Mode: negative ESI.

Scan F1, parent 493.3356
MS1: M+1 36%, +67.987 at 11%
96.9598 110 HO4S-
445.5314 47
493.3357 999 precursor
Call: Tentatively beta-Sitosteryl sulfate, CCC(CCC(C)C1CCC2C3CC=C4CC(OS(=O)(=O)O)CCC4(C)C3CCC12C)C(C)C or a related isomer (C29H50O4S, [M-H]-). This scan alone may not settle the call. Confidence 0.69. RT = 9.6 min CE 30.
Structure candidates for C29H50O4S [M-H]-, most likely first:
- beta-Sitosteryl sulfate, CCC(CCC(C)C1CCC2C3CC=C4CC(OS(=O)(=O)O)CCC4(C)C3CCC12C)C(C)C 0.25
- CCC(CCC(C)C1CCC2C3=CCC4CC(OS(=O)(=O)O)CCC4(C)C3CCC21C)C(C)C 0.06
- CC(C)CCCC(C)C1CCC2(C)C3CC=C4CC(OS(=O)(=O)O)CCC4(C)C3(C)CCC12C 0.04
- CCC(CCC(C)C1CCC2C3C=CC4CC(OS(=O)(=O)O)CCC4(C)C3CCC12C)C(C)C 0.03
- something else 0.62

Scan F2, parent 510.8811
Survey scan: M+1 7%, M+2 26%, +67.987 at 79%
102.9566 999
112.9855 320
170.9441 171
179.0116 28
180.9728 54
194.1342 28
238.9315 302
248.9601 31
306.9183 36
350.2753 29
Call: Likely inorganic or metal-containing ion. Confidence 0.80. RT = 9.6 min CE 30.

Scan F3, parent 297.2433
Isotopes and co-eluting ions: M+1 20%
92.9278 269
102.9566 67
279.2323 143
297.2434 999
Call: Ion formula C18H33O3-; adduct and structure open. RT = 9.6 min CE 30.

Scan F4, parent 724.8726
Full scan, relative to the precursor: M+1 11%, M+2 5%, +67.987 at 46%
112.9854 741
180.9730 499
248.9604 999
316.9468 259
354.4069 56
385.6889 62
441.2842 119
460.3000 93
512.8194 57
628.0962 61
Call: Likely salt cluster ion: C11H7O18F6Na8-. Confidence 0.87. RT = 9.6 min CE 30.

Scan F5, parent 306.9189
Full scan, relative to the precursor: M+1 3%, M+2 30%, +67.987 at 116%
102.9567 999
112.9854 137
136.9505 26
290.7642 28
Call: Likely inorganic or metal-containing ion. Confidence 0.65. RT = 9.6 min CE 30.

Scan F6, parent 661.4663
127.0514 463
145.0616 497
171.1024 166 C9H15O3-
207.1003 135 C10H16NaO3-
255.2324 356 C16H31O2-
281.2478 346
311.2228 999 C18H31O4-
361.2865 138
405.2763 217
643.5045 132
Call: Tentative composition C37H66NaO8-. Another ion of the same compound would help confirm this. Confidence 0.82. The spectrum may be mixed. RT = 9.6 min CE 30.

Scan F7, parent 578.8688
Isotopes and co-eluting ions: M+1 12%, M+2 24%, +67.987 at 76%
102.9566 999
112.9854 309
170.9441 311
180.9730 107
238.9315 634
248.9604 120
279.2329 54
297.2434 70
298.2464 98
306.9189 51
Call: Likely inorganic or metal-containing ion. Confidence 0.80. RT = 9.6 min CE 30.

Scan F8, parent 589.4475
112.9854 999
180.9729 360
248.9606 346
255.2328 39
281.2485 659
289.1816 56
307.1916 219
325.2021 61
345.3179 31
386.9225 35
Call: Tentative composition C36H61O6-. This scan alone may not settle the call. Some main peaks are unassigned, so the spectrum may be mixed. The spectrum may be mixed. RT = 9.6 min CE 30.

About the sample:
Organism: Helicoverpa armigera
Mass spectrometer: Thermo Fusion Tribrid Orbitrap
Material: whole larvae
Medium: artificial diet
Treatment: artificial diet (control)
Time: late response (48 h)
Method: negative mode
Run details: sample source: Late
Dataset: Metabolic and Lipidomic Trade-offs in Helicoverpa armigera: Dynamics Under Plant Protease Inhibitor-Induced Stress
